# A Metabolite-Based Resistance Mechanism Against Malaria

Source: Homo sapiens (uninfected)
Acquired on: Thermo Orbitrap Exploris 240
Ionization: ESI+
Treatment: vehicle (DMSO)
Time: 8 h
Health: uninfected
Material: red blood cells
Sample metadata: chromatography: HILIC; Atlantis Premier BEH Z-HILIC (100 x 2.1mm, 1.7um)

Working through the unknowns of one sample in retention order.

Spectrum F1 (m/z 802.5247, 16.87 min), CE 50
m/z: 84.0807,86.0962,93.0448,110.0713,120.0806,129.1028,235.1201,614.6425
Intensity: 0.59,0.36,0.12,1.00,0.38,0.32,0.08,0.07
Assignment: Fragments with one fitting formula: 120.0806 C8H10N+, 110.0713 C5H8N3+, 93.0448 C5H5N2+, 86.0962 C5H12N+, 84.0807 C5H10N+. Possible markers: 120.0806 (phenylalanine immonium), 110.0713 (histidine immonium), 86.0962 (leucine or isoleucine immonium). The spectrum may be mixed.

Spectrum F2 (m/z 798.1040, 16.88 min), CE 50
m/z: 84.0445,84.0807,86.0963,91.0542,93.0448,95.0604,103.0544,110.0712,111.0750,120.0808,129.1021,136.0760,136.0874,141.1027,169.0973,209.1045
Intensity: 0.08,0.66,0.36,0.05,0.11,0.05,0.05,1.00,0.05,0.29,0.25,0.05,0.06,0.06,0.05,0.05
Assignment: Fragments with one fitting formula: 136.0760 C8H10NO+, 129.1021 C6H13N2O+, 120.0808 C8H10N+, 110.0712 C5H8N3+, 93.0448 C5H5N2+, 91.0542 C7H7+, 86.0963 C5H12N+, 84.0807 C5H10N+, 84.0445 C4H6NO+. Possible markers: 120.0808 (phenylalanine immonium), 110.0712 (histidine immonium), 86.0963 (leucine or isoleucine immonium). The spectrum may be mixed.

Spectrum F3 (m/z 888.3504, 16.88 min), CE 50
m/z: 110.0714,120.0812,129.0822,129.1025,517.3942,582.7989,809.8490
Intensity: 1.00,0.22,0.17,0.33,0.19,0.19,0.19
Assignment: Fragments with one fitting formula: 129.1025 C6H13N2O+, 110.0714 C5H8N3+. Possible markers: 110.0714 (histidine immonium). The spectrum may be mixed.

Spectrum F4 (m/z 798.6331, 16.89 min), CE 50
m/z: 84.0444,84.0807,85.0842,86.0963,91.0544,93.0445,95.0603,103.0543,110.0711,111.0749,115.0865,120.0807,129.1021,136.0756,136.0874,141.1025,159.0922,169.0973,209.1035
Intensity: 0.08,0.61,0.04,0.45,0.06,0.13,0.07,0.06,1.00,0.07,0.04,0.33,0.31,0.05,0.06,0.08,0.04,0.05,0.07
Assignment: Fragments with one fitting formula: 141.1025 C7H13N2O+, 129.1021 C6H13N2O+, 120.0807 C8H10N+, 110.0711 C5H8N3+, 103.0543 C8H7+, 95.0603 C5H7N2+, 93.0445 C5H5N2+, 91.0544 C7H7+, 86.0963 C5H12N+, 84.0807 C5H10N+, 84.0444 C4H6NO+. Possible markers: 120.0807 (phenylalanine immonium), 110.0711 (histidine immonium), 86.0963 (leucine or isoleucine immonium). The spectrum may be mixed.

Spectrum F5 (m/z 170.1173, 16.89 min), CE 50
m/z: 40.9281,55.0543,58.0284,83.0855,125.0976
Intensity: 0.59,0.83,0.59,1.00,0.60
ann: -,C4H7+,C2H4NO+,C6H11+,-
Assignment: Likely formula C9H15NO2 ([M+H]+, ion C9H16NO2+).
Chance of each structure for C9H15NO2 [M+H]+: 4-ethyl-1,4-dimethylpiperidine-2,6-dione, CCC1(C)CC(=O)N(C)C(=O)C1 (0.37) | not listed (0.63)

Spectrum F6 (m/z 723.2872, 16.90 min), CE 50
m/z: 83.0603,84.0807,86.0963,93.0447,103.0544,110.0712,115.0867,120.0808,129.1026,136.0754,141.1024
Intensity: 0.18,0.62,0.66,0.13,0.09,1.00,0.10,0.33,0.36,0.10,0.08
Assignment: Fragments with one fitting formula: 141.1024 C7H13N2O+, 136.0754 C8H10NO+, 129.1026 C6H13N2O+, 120.0808 C8H10N+, 115.0867 C5H11N2O+, 110.0712 C5H8N3+, 103.0544 C8H7+, 93.0447 C5H5N2+, 86.0963 C5H12N+, 84.0807 C5H10N+, 83.0603 C4H7N2+. Possible markers: 120.0808 (phenylalanine immonium), 110.0712 (histidine immonium), 86.0963 (leucine or isoleucine immonium). The spectrum may be mixed.

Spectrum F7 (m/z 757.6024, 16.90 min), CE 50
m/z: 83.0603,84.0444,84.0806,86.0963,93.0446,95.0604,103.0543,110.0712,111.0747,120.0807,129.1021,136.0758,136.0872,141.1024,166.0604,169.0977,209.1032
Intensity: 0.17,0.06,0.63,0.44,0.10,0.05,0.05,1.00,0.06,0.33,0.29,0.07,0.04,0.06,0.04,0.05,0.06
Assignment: Tentative formulas, best first: C41H81N4O8+ (88% of fragment height). Fragments with one fitting formula: 141.1024 C7H13N2O+, 136.0758 C8H10NO+, 129.1021 C6H13N2O+, 120.0807 C8H10N+, 110.0712 C5H8N3+, 95.0604 C5H7N2+, 93.0446 C5H5N2+, 86.0963 C5H12N+, 84.0806 C5H10N+, 84.0444 C4H6NO+, 83.0603 C4H7N2+. Possible markers: 120.0807 (phenylalanine immonium), 110.0712 (histidine immonium), 86.0963 (leucine or isoleucine immonium). The spectrum may be mixed.

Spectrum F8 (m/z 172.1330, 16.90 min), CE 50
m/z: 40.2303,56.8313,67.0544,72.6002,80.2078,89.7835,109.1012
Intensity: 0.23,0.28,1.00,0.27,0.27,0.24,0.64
ann: -,-,C5H7+,-,-,-,C8H13+
Assignment: Composition C9H18NO2+; not identified further.

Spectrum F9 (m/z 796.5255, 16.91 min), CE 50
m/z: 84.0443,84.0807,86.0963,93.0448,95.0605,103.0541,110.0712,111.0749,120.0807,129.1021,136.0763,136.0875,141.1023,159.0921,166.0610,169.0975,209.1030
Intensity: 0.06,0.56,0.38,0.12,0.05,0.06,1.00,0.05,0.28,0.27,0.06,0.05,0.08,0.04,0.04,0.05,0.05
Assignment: Fragments with one fitting formula: 141.1023 C7H13N2O+, 129.1021 C6H13N2O+, 120.0807 C8H10N+, 110.0712 C5H8N3+, 103.0541 C8H7+, 93.0448 C5H5N2+, 86.0963 C5H12N+, 84.0807 C5H10N+, 84.0443 C4H6NO+. Possible markers: 120.0807 (phenylalanine immonium), 110.0712 (histidine immonium), 86.0963 (leucine or isoleucine immonium). The spectrum may be mixed.

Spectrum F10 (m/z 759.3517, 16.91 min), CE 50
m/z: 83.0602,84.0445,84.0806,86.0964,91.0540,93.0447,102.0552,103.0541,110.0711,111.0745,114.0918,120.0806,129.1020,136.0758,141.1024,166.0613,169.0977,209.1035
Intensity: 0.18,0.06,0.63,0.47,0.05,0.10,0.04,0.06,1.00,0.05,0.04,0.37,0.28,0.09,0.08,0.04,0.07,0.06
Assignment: Fragments with one fitting formula: 141.1024 C7H13N2O+, 136.0758 C8H10NO+, 129.1020 C6H13N2O+, 120.0806 C8H10N+, 110.0711 C5H8N3+, 103.0541 C8H7+, 93.0447 C5H5N2+, 86.0964 C5H12N+, 84.0806 C5H10N+, 84.0445 C4H6NO+, 83.0602 C4H7N2+. Possible markers: 120.0806 (phenylalanine immonium), 110.0711 (histidine immonium), 86.0964 (leucine or isoleucine immonium). The spectrum may be mixed.

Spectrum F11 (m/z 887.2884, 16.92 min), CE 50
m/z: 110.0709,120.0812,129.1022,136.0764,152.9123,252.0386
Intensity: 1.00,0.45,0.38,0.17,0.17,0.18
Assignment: Fragments with one fitting formula: 129.1022 C6H13N2O+, 110.0709 C5H8N3+. Possible markers: 110.0709 (histidine immonium). The spectrum may be mixed.

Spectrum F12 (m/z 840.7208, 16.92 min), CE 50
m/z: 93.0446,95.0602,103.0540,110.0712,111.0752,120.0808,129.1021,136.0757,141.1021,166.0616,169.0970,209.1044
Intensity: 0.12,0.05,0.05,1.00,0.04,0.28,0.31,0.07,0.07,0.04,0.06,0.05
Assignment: Fragments with one fitting formula: 169.0970 C8H13N2O2+, 141.1021 C7H13N2O+, 136.0757 C8H10NO+, 129.1021 C6H13N2O+, 120.0808 C8H10N+, 110.0712 C5H8N3+, 93.0446 C5H5N2+. Possible markers: 120.0808 (phenylalanine immonium), 110.0712 (histidine immonium). The spectrum may be mixed.

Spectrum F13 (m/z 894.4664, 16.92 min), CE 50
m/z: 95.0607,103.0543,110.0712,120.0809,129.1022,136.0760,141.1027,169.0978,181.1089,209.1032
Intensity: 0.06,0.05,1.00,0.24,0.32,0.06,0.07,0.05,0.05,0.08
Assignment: Fragments with one fitting formula: 136.0760 C8H10NO+, 129.1022 C6H13N2O+, 120.0809 C8H10N+, 110.0712 C5H8N3+, 103.0543 C8H7+, 95.0607 C5H7N2+. Possible markers: 120.0809 (phenylalanine immonium), 110.0712 (histidine immonium). The spectrum may be mixed.

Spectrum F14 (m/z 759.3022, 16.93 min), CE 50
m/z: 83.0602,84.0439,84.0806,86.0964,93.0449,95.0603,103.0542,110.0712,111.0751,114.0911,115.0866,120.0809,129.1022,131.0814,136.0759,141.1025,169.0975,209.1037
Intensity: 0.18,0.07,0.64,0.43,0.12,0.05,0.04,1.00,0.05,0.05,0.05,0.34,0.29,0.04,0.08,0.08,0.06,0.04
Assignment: Fragments with one fitting formula: 169.0975 C8H13N2O2+, 141.1025 C7H13N2O+, 136.0759 C8H10NO+, 129.1022 C6H13N2O+, 120.0809 C8H10N+, 115.0866 C5H11N2O+, 110.0712 C5H8N3+, 95.0603 C5H7N2+, 93.0449 C5H5N2+, 86.0964 C5H12N+, 84.0806 C5H10N+, 84.0439 C4H6NO+, 83.0602 C4H7N2+. Possible markers: 120.0809 (phenylalanine immonium), 110.0712 (histidine immonium), 86.0964 (leucine or isoleucine immonium). The spectrum may be mixed.

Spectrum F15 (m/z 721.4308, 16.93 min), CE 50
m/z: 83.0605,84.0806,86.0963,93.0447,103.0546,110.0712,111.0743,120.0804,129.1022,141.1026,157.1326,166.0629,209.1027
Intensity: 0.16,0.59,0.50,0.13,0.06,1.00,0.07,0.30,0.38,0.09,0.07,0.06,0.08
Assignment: Fragments with one fitting formula: 141.1026 C7H13N2O+, 129.1022 C6H13N2O+, 120.0804 C8H10N+, 110.0712 C5H8N3+, 103.0546 C8H7+, 93.0447 C5H5N2+, 86.0963 C5H12N+, 84.0806 C5H10N+, 83.0605 C4H7N2+. Possible markers: 120.0804 (phenylalanine immonium), 110.0712 (histidine immonium), 86.0963 (leucine or isoleucine immonium). The spectrum may be mixed.

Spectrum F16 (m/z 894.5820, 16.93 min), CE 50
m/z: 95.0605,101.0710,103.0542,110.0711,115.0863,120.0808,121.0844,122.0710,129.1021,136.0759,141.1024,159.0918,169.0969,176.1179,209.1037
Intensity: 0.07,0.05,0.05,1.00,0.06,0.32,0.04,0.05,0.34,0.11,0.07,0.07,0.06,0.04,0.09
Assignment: Fragments with one fitting formula: 169.0969 C8H13N2O2+, 159.0918 C10H11N2+, 141.1024 C7H13N2O+, 136.0759 C8H10NO+, 129.1021 C6H13N2O+, 120.0808 C8H10N+, 115.0863 C5H11N2O+, 110.0711 C5H8N3+, 103.0542 C8H7+, 101.0710 C4H9N2O+, 95.0605 C5H7N2+. Possible markers: 120.0808 (phenylalanine immonium), 110.0711 (histidine immonium). The spectrum may be mixed.

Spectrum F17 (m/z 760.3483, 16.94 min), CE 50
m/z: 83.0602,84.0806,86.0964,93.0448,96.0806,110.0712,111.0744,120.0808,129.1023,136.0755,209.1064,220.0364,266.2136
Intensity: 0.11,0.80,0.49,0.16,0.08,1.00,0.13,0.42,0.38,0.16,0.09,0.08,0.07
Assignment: Fragments with one fitting formula: 136.0755 C8H10NO+, 129.1023 C6H13N2O+, 120.0808 C8H10N+, 110.0712 C5H8N3+, 96.0806 C6H10N+, 93.0448 C5H5N2+, 86.0964 C5H12N+, 84.0806 C5H10N+, 83.0602 C4H7N2+. Possible markers: 136.0755 (tyrosine immonium), 120.0808 (phenylalanine immonium), 110.0712 (histidine immonium). The spectrum may be mixed.

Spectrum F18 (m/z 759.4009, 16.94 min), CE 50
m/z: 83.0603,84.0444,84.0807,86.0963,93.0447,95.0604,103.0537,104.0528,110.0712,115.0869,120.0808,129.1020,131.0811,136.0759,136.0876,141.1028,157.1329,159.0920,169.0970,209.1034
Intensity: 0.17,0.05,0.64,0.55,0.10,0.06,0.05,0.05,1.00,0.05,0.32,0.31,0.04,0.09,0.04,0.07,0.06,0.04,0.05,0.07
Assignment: Tentative formulas, best first: C35H59N4O14+ (87% of fragment height). Fragments with one fitting formula: 169.0970 C8H13N2O2+, 136.0759 C8H10NO+, 129.1020 C6H13N2O+, 120.0808 C8H10N+, 110.0712 C5H8N3+, 95.0604 C5H7N2+, 93.0447 C5H5N2+, 86.0963 C5H12N+, 84.0807 C5H10N+, 83.0603 C4H7N2+. Possible markers: 120.0808 (phenylalanine immonium), 110.0712 (histidine immonium), 86.0963 (leucine or isoleucine immonium). The spectrum may be mixed.

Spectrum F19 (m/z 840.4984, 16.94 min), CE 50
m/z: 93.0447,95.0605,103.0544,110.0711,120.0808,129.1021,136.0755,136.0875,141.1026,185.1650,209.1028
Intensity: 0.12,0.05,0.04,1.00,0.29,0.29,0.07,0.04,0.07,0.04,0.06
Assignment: Fragments with one fitting formula: 141.1026 C7H13N2O+, 136.0755 C8H10NO+, 129.1021 C6H13N2O+, 120.0808 C8H10N+, 110.0711 C5H8N3+, 93.0447 C5H5N2+. Possible markers: 120.0808 (phenylalanine immonium), 110.0711 (histidine immonium). The spectrum may be mixed.
